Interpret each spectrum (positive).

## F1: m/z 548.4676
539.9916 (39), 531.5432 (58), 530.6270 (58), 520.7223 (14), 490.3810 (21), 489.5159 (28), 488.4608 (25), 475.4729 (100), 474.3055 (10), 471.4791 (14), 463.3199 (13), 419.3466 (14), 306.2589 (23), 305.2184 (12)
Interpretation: Ion formula probably C34H62NO4+. Some main peaks are unassigned, so the spectrum may be mixed. Eluted at 5387 s.

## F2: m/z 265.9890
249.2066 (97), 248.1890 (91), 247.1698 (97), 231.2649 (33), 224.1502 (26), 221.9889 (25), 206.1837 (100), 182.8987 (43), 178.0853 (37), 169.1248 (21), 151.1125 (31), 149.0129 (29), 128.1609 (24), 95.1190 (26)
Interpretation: Likely inorganic or metal-containing ion. A better scan would help confirm this. Eluted at 5215 s.

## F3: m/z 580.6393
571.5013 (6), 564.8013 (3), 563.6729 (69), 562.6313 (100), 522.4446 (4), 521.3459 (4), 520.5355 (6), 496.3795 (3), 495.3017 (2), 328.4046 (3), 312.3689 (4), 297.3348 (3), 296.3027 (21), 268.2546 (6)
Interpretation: Ion formula probably C39H82NO+. Eluted at 5102 s.

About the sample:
Organism: Homo sapiens
MS platform: LTQ Orbitrap Velos
Sample metadata: material: primary lung fibroblasts; treatment: icMERS-CoV infection; method: lipidomics LC-MS/MS, positive mode, HSS T3, LTQ Orbitrap Velos; time: 0 h
Project: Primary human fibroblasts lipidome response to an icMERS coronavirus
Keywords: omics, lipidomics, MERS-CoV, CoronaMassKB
